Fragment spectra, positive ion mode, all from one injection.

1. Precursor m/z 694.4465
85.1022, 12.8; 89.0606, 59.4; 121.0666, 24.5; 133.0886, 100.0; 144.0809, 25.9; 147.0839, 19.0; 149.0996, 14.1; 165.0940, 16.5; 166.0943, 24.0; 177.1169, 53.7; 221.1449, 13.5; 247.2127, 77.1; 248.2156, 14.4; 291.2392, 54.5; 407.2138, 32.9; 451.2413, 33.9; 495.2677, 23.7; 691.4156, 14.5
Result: Fragments with one fitting formula: 89.0606 C4H9O2+, 85.1022 C6H13+. Often a marker: 89.0606 (polyethylene glycol unit); isomers are possible. RT 7.0 min.

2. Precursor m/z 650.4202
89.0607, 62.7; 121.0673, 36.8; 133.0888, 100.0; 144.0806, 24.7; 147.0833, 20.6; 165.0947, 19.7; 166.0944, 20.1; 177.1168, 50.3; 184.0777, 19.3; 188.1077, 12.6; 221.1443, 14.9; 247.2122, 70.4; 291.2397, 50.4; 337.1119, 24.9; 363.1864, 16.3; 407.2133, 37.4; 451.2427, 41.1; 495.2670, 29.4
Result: Fragments with one fitting formula: 89.0607 C4H9O2+. Often a marker: 89.0607 (polyethylene glycol unit); isomers are possible. RT 7.0 min.

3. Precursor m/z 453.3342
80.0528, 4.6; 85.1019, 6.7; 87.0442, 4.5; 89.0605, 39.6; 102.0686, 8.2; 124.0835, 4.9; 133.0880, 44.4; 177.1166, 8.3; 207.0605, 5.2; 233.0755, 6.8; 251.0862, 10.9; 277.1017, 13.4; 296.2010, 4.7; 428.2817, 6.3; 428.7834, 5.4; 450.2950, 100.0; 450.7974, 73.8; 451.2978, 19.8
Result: Tentative composition C30H45O3+. The call may need more than this one scan. Some main peaks are unassigned, so the spectrum may be mixed. RT 7.4 min.

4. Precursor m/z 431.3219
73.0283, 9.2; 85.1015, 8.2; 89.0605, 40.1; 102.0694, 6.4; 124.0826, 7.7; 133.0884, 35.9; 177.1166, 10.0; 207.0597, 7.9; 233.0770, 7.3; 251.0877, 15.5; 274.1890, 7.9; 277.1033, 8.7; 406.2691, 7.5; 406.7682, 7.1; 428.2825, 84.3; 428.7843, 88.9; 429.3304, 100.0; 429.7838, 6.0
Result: Fragments with one fitting formula: 89.0605 C4H9O2+, 85.1015 C6H13+, 73.0283 C3H5O2+. Often a marker: 89.0605 (polyethylene glycol unit); isomers are possible. RT 7.4 min.

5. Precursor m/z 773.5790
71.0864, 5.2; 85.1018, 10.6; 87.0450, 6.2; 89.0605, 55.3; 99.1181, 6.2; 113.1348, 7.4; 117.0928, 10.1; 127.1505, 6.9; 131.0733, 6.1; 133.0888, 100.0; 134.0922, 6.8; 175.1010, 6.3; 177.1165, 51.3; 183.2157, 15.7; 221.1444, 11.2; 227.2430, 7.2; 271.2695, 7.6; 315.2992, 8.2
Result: Fragments with one fitting formula: 127.1505 C9H19+, 113.1348 C8H17+, 99.1181 C7H15+, 89.0605 C4H9O2+, 87.0450 C4H7O2+, 85.1018 C6H13+, 71.0864 C5H11+. Often a marker: 89.0605 (polyethylene glycol unit); isomers are possible. RT 7.4 min.

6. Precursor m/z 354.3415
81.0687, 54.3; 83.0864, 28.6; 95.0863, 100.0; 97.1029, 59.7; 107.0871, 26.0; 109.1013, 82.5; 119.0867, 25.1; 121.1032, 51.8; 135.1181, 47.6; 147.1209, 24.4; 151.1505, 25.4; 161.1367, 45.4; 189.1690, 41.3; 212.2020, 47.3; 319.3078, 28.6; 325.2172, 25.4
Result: Mass differences fit H2O + NH3 to 319.3078. Fragments with one fitting formula: 151.1505 C11H19+, 135.1181 C10H15+, 121.1032 C9H13+, 107.0871 C8H11+, 97.1029 C7H13+, 83.0864 C6H11+. RT 8.1 min.

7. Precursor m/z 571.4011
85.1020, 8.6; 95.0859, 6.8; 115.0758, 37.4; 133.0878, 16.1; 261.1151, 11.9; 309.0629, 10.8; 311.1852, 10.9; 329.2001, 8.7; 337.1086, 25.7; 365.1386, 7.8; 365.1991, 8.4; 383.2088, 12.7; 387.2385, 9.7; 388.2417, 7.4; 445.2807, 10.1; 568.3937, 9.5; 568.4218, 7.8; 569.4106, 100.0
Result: Fragments with one fitting formula: 85.1020 C6H13+. RT 8.3 min.

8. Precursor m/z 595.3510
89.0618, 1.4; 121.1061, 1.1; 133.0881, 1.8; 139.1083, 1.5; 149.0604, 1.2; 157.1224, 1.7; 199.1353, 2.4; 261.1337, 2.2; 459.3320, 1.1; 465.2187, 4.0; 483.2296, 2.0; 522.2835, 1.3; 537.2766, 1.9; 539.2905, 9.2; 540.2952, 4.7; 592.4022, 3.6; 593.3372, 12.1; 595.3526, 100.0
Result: Formula candidates: C32H51O10+ (score 0.22, explains 83%). Mass differences fit C4H8 to 539.2905. Fragments with one fitting formula: 89.0618 C4H9O2+. RT 8.8 min.

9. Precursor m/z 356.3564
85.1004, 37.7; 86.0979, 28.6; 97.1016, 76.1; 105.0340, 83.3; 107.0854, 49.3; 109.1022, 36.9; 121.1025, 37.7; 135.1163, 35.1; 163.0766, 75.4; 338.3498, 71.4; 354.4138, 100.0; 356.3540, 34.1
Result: Tentative composition C22H46NO2+. RT 9.3 min.

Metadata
Organism or sample type: Homo sapiens
MS platform: maXis
Preparation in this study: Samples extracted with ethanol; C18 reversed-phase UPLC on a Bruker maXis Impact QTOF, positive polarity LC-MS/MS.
Clinical group: healthy late preterm infant
Material: feces
Method: C18 RP-UPLC maXis Impact positive mode
Repository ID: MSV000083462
